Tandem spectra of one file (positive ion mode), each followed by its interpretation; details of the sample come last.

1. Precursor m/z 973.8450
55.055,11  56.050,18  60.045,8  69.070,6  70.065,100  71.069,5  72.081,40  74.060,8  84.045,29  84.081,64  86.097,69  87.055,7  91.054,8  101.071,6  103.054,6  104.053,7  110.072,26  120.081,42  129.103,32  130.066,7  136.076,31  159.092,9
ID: Low-mass fragments fit 159.092 C10H11N2+, 130.066 C9H8N+, 120.081 C8H10N+, 103.054 C8H7+, 101.071 C4H9N2O+, 91.054 C7H7+, 87.055 C3H7N2O+, 86.097 C5H12N+, 84.081 C5H10N+, 84.045 C4H6NO+, 74.060 C3H8NO+, 72.081 C4H10N+, 70.065 C4H8N+, 69.070 C5H9+, 60.045 C2H6NO+, 56.050 C3H6N+, 55.055 C4H7+. It comes off at 4.9 min.

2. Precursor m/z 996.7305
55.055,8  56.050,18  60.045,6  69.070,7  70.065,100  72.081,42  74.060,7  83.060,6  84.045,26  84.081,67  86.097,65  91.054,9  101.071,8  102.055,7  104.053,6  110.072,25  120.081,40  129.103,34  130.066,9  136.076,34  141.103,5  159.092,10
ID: Low-mass fragments fit 141.103 C7H13N2O+, 136.076 C8H10NO+, 130.066 C9H8N+, 120.081 C8H10N+, 102.055 C4H8NO2+, 101.071 C4H9N2O+, 91.054 C7H7+, 86.097 C5H12N+, 84.081 C5H10N+, 84.045 C4H6NO+, 83.060 C4H7N2+, 74.060 C3H8NO+, 72.081 C4H10N+, 70.065 C4H8N+, 69.070 C5H9+, 60.045 C2H6NO+, 56.050 C3H6N+, 55.055 C4H7+. It comes off at 4.9 min.

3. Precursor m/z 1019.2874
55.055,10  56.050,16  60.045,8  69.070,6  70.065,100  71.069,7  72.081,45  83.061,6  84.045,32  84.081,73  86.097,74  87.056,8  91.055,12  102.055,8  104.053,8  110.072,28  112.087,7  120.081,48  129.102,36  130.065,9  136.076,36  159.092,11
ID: Low-mass fragments fit 130.065 C9H8N+, 120.081 C8H10N+, 102.055 C4H8NO2+, 91.055 C7H7+, 87.056 C3H7N2O+, 86.097 C5H12N+, 84.081 C5H10N+, 84.045 C4H6NO+, 83.061 C4H7N2+, 72.081 C4H10N+, 70.065 C4H8N+, 69.070 C5H9+, 60.045 C2H6NO+, 56.050 C3H6N+, 55.055 C4H7+. It comes off at 4.9 min.

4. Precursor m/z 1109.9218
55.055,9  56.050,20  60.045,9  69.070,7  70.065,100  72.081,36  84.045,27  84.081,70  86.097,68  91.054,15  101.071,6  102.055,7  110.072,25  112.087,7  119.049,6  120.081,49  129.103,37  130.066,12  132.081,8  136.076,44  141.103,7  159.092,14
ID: Low-mass fragments fit 159.092 C10H11N2+, 132.081 C9H10N+, 130.066 C9H8N+, 120.081 C8H10N+, 102.055 C4H8NO2+, 101.071 C4H9N2O+, 91.054 C7H7+, 86.097 C5H12N+, 84.081 C5H10N+, 84.045 C4H6NO+, 72.081 C4H10N+, 70.065 C4H8N+, 69.070 C5H9+, 60.045 C2H6NO+, 56.050 C3H6N+, 55.055 C4H7+. It comes off at 4.9 min.

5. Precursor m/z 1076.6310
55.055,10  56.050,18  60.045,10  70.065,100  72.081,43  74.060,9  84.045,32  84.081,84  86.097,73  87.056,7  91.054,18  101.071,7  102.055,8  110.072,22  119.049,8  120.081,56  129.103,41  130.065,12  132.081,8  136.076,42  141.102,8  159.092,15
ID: Low-mass fragments fit 159.092 C10H11N2+, 132.081 C9H10N+, 130.065 C9H8N+, 120.081 C8H10N+, 102.055 C4H8NO2+, 101.071 C4H9N2O+, 91.054 C7H7+, 87.056 C3H7N2O+, 86.097 C5H12N+, 84.081 C5H10N+, 84.045 C4H6NO+, 74.060 C3H8NO+, 72.081 C4H10N+, 70.065 C4H8N+, 60.045 C2H6NO+, 56.050 C3H6N+, 55.055 C4H7+. It comes off at 4.9 min.

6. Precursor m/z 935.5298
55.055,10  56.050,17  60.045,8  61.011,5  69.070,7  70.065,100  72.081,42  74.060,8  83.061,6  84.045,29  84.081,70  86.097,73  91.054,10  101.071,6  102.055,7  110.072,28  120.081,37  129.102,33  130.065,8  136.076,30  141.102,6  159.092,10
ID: Low-mass fragments fit 159.092 C10H11N2+, 130.065 C9H8N+, 120.081 C8H10N+, 102.055 C4H8NO2+, 101.071 C4H9N2O+, 91.054 C7H7+, 86.097 C5H12N+, 84.081 C5H10N+, 84.045 C4H6NO+, 83.061 C4H7N2+, 74.060 C3H8NO+, 72.081 C4H10N+, 70.065 C4H8N+, 69.070 C5H9+, 60.045 C2H6NO+, 56.050 C3H6N+, 55.055 C4H7+. It comes off at 4.9 min.

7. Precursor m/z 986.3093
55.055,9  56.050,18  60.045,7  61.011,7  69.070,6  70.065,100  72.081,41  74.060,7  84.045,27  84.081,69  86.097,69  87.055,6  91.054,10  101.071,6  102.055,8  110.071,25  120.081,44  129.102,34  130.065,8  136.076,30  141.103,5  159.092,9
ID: Low-mass fragments fit 159.092 C10H11N2+, 130.065 C9H8N+, 120.081 C8H10N+, 102.055 C4H8NO2+, 101.071 C4H9N2O+, 91.054 C7H7+, 87.055 C3H7N2O+, 86.097 C5H12N+, 84.081 C5H10N+, 84.045 C4H6NO+, 74.060 C3H8NO+, 72.081 C4H10N+, 70.065 C4H8N+, 69.070 C5H9+, 60.045 C2H6NO+, 56.050 C3H6N+, 55.055 C4H7+. It comes off at 4.9 min.

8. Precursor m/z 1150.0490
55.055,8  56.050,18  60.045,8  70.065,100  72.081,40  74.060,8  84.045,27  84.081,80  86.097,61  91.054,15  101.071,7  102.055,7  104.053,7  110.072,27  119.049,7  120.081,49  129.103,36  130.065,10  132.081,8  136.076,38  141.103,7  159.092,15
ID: Low-mass fragments fit 159.092 C10H11N2+, 132.081 C9H10N+, 130.065 C9H8N+, 120.081 C8H10N+, 102.055 C4H8NO2+, 101.071 C4H9N2O+, 91.054 C7H7+, 86.097 C5H12N+, 84.081 C5H10N+, 84.045 C4H6NO+, 74.060 C3H8NO+, 72.081 C4H10N+, 70.065 C4H8N+, 60.045 C2H6NO+, 56.050 C3H6N+, 55.055 C4H7+. It comes off at 4.9 min.

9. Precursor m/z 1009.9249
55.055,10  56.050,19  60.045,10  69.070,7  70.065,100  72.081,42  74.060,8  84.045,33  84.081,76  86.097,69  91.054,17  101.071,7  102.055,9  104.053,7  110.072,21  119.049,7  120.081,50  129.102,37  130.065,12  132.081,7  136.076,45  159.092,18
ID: Low-mass fragments fit 159.092 C10H11N2+, 132.081 C9H10N+, 130.065 C9H8N+, 120.081 C8H10N+, 102.055 C4H8NO2+, 101.071 C4H9N2O+, 91.054 C7H7+, 86.097 C5H12N+, 84.081 C5H10N+, 84.045 C4H6NO+, 74.060 C3H8NO+, 72.081 C4H10N+, 70.065 C4H8N+, 69.070 C5H9+, 60.045 C2H6NO+, 56.050 C3H6N+, 55.055 C4H7+. It comes off at 4.9 min.

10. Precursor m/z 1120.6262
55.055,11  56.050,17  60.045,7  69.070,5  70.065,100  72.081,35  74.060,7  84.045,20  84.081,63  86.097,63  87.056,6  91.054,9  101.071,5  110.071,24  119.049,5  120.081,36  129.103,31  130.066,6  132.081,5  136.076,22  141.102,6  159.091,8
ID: Low-mass fragments fit 130.066 C9H8N+, 120.081 C8H10N+, 101.071 C4H9N2O+, 91.054 C7H7+, 87.056 C3H7N2O+, 86.097 C5H12N+, 84.081 C5H10N+, 84.045 C4H6NO+, 74.060 C3H8NO+, 72.081 C4H10N+, 70.065 C4H8N+, 69.070 C5H9+, 60.045 C2H6NO+, 56.050 C3H6N+, 55.055 C4H7+. It comes off at 4.9 min.

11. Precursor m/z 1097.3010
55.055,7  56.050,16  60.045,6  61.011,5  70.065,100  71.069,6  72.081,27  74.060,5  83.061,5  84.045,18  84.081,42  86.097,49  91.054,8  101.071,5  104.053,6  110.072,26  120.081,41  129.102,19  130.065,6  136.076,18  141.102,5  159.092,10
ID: Low-mass fragments fit 159.092 C10H11N2+, 130.065 C9H8N+, 120.081 C8H10N+, 101.071 C4H9N2O+, 91.054 C7H7+, 86.097 C5H12N+, 84.081 C5H10N+, 84.045 C4H6NO+, 74.060 C3H8NO+, 72.081 C4H10N+, 70.065 C4H8N+, 60.045 C2H6NO+, 56.050 C3H6N+, 55.055 C4H7+. It comes off at 5.0 min.

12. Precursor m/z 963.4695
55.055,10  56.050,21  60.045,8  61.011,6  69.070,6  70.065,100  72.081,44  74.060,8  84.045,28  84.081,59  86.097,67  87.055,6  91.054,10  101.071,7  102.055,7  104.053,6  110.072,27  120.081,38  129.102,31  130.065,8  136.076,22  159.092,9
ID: Low-mass fragments fit 159.092 C10H11N2+, 130.065 C9H8N+, 120.081 C8H10N+, 102.055 C4H8NO2+, 101.071 C4H9N2O+, 91.054 C7H7+, 87.055 C3H7N2O+, 86.097 C5H12N+, 84.081 C5H10N+, 84.045 C4H6NO+, 74.060 C3H8NO+, 72.081 C4H10N+, 70.065 C4H8N+, 69.070 C5H9+, 60.045 C2H6NO+, 56.050 C3H6N+, 55.055 C4H7+. It comes off at 5.0 min.

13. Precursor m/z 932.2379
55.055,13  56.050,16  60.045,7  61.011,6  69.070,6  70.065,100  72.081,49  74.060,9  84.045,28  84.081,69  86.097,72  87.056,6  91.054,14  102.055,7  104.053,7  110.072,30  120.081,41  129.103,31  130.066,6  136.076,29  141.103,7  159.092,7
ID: Low-mass fragments fit 159.092 C10H11N2+, 130.066 C9H8N+, 120.081 C8H10N+, 102.055 C4H8NO2+, 91.054 C7H7+, 87.056 C3H7N2O+, 86.097 C5H12N+, 84.081 C5H10N+, 84.045 C4H6NO+, 74.060 C3H8NO+, 72.081 C4H10N+, 70.065 C4H8N+, 69.070 C5H9+, 60.045 C2H6NO+, 56.050 C3H6N+, 55.055 C4H7+. It comes off at 5.0 min.

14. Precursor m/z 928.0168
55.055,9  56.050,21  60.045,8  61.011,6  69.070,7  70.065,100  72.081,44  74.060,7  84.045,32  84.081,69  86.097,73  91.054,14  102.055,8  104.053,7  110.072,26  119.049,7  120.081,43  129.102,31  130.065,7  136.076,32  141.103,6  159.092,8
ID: Low-mass fragments fit 159.092 C10H11N2+, 130.065 C9H8N+, 120.081 C8H10N+, 102.055 C4H8NO2+, 91.054 C7H7+, 86.097 C5H12N+, 84.081 C5H10N+, 84.045 C4H6NO+, 74.060 C3H8NO+, 72.081 C4H10N+, 70.065 C4H8N+, 69.070 C5H9+, 60.045 C2H6NO+, 56.050 C3H6N+, 55.055 C4H7+. It comes off at 5.0 min.

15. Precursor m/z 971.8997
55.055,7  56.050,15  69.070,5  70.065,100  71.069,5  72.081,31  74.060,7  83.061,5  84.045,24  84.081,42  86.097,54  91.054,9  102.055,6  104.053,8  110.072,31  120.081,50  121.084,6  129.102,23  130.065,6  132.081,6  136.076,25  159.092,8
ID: Low-mass fragments fit 159.092 C10H11N2+, 132.081 C9H10N+, 130.065 C9H8N+, 120.081 C8H10N+, 102.055 C4H8NO2+, 91.054 C7H7+, 86.097 C5H12N+, 84.081 C5H10N+, 84.045 C4H6NO+, 83.061 C4H7N2+, 74.060 C3H8NO+, 72.081 C4H10N+, 70.065 C4H8N+, 69.070 C5H9+, 56.050 C3H6N+, 55.055 C4H7+. It comes off at 5.0 min.

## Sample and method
Organism: Mus musculus
Acquired on: Q Exactive
Material: feces
Strain: C57BL/6J
Method: Q Exactive
Data set: Hyperglycemic Gut Antibiotic Resilience
